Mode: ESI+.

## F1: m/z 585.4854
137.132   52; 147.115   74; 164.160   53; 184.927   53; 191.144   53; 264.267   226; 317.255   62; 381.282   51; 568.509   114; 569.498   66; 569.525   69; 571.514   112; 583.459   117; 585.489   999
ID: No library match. No formula scored well. Low-mass fragments fit 147.115 C11H15+, 137.132 C10H17+. Retention time: 13.2 min.

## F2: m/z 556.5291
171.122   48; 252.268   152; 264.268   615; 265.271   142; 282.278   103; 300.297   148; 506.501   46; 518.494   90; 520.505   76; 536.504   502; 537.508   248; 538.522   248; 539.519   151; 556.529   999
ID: Tentative composition C34H70NO4+. This scan alone may not settle the call. Retention time: 13.3 min.

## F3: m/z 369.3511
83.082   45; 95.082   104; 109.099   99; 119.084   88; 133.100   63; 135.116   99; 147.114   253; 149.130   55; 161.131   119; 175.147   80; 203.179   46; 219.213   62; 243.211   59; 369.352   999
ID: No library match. No formula scored well. Low-mass fragments fit 161.131 C12H17+, 135.116 C10H15+, 133.100 C10H13+, 119.084 C9H11+. Retention time: 13.3 min.

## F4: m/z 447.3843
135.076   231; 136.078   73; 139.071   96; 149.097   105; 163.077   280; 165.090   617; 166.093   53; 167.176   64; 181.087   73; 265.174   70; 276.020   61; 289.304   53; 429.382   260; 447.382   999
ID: The ion is C29H51O3+. This scan alone may not settle the call. Retention time: 13.4 min.

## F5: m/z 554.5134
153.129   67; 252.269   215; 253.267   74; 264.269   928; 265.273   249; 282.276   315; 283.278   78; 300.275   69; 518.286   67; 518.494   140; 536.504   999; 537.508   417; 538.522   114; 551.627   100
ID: The ion is C34H68NO4+. This scan alone may not settle the call. Retention time: 13.4 min.

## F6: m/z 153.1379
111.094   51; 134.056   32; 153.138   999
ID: Tentative composition C9H17N2+. This scan alone may not settle the call. Retention time: 13.4 min.

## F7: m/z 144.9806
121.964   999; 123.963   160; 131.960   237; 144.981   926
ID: Reads as inorganic or metal-containing ion. (p = 0.80). Retention time: 13.4 min.

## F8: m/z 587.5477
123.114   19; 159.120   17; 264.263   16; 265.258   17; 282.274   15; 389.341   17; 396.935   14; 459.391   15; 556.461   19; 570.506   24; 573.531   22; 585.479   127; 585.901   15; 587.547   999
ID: Tentative composition C36H72N2NaO2+. This ion alone may not settle the call. Retention time: 13.5 min.

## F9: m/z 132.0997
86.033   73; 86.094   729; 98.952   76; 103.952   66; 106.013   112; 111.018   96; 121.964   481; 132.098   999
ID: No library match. No formula scored well. Losses from the precursor: CH2O2 to 86.094. Retention time: 13.5 min.

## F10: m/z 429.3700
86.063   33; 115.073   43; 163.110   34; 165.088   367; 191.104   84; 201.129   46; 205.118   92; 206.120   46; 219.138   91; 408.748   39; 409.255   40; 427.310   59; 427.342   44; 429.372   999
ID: Tentative composition C29H49O2+. This scan alone may not settle the call. Retention time: 13.6 min.

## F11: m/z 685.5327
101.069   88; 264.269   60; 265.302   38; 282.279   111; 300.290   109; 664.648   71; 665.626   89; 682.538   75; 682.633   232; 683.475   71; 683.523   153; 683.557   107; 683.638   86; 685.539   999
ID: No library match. No formula scored well. Low-mass fragments fit 101.069 C4H9N2O+. Retention time: 13.8 min.

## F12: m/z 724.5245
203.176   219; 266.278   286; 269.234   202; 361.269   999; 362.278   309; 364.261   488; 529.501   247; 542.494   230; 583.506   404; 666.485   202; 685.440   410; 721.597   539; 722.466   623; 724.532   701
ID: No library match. No formula scored well. Retention time: 13.8 min.

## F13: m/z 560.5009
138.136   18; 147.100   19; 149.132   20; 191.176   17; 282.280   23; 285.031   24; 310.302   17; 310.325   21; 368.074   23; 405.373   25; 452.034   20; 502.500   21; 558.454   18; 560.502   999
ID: Tentative composition C36H66NO3+. This scan alone may not settle the call. Retention time: 13.8 min.

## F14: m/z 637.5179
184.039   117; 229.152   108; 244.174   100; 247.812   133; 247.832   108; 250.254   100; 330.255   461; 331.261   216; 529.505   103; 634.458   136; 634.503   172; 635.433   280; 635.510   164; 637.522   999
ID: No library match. No formula scored well. Retention time: 13.8 min.

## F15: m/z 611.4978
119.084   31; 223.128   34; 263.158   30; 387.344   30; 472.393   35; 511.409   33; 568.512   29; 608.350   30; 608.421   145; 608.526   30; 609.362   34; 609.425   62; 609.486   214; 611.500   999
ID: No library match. No formula scored well. Low-mass fragments fit 119.084 C9H11+. Retention time: 13.8 min.

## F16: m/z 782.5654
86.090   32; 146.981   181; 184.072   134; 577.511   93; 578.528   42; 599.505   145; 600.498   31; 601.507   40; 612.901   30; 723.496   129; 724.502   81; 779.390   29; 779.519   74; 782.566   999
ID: Likely the lipid PC 34:1 (C42H82NO8P, [M+Na]+). Retention time: 14.0 min.

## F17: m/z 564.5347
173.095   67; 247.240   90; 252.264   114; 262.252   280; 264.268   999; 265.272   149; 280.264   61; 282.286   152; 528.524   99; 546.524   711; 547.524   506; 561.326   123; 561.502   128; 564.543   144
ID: Likely formula C36H69NO3 ([M+H]+, ion C36H70NO3+). (p = 0.92). Retention time: 14.0 min.
Annotated peaks: 546.524 = C36H68NO2+; 264.268 = C18H34N+; 262.252 = C18H32N+; 247.240 = C18H31+; 173.095 = C12H13O+

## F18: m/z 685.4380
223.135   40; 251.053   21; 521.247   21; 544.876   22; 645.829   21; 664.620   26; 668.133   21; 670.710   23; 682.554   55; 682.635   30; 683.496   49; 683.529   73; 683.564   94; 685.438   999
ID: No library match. No formula scored well. Retention time: 14.0 min.

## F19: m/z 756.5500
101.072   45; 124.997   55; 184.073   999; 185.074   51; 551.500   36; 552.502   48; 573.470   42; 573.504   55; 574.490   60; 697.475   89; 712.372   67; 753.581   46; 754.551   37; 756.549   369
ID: Likely the lipid PC 34:3 (C42H78NO8P, [M+H]+). (p = 0.74). Retention time: 14.3 min.
Annotated peaks: 756.549 = C42H79NO8P+ precursor; 697.475 = C39H70O8P+; 574.490 = C33H69NO4P+; 184.073 = C5H15NO4P+

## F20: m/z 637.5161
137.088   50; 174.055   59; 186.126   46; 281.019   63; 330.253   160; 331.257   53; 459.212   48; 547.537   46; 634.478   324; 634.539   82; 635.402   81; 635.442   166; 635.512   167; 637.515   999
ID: Tentative composition C40H70NaO4+. This ion alone may not settle the call. Retention time: 14.4 min.

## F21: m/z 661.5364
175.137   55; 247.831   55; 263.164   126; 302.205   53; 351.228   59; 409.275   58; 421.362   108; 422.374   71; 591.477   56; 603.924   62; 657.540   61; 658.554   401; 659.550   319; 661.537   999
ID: Tentative composition C39H74NaO6+. Retention time: 14.4 min.

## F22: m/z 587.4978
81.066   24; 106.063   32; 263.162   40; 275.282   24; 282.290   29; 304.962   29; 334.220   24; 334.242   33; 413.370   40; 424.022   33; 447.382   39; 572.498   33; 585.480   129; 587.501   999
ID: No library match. Tentative formulas, best first: C33H67N2O6+ 0.13. Retention time: 14.4 min.

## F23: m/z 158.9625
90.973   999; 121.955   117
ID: Reads as inorganic or metal-containing ion. (p = 0.80). Retention time: 14.5 min.

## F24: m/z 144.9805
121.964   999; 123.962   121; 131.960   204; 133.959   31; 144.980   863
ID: Reads as inorganic or metal-containing ion. (p = 0.80). Retention time: 14.6 min.

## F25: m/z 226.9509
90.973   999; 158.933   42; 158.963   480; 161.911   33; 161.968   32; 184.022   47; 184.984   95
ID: Reads as inorganic or metal-containing ion. (p = 0.80). Retention time: 14.6 min.

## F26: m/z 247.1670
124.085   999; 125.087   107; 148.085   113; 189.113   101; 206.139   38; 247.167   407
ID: The ion is C12H19N6+. This scan alone may not settle the call. (p = 0.94). Retention time: 14.6 min.
Annotated peaks: 247.167 = C12H19N6+ precursor; 189.113 = C10H13N4+; 148.085 = C8H10N3+; 124.085 = C6H10N3+

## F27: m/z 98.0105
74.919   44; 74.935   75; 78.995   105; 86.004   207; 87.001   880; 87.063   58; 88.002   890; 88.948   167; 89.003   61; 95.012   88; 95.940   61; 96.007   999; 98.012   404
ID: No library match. No formula scored well. Retention time: 14.7 min.

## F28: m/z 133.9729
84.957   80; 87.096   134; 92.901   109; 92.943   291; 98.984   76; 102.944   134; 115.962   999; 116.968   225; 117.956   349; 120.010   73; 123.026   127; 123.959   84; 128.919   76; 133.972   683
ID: Likely formula C3H3NOS2 ([M+H]+, ion C3H4NOS2+). (p = 0.75). Retention time: 14.7 min.
Annotated peaks: 133.972 = C3H4NOS2+ precursor; 115.962 = C3H2NS2+

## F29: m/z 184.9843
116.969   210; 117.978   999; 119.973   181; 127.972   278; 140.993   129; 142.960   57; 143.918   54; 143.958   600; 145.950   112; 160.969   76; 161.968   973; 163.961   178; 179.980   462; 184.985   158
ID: Reads as inorganic or metal-containing ion. (p = 0.80). Retention time: 14.7 min.

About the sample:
Organism: Mus musculus
Acquired on: maXis
Study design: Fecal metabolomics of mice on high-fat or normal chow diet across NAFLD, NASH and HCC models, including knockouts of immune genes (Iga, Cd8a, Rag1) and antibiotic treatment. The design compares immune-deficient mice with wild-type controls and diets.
This injection: time: 11 months; antibiotics: none; health: NASH, HCC, no IgA; treatment: high-fat diet; extract: ethanol-water (9:1); genotype: Iga knockout; strain: C57Bl/6; material: feces; method: reverse phase C18, ESI positive, maXis Impact HD
Project: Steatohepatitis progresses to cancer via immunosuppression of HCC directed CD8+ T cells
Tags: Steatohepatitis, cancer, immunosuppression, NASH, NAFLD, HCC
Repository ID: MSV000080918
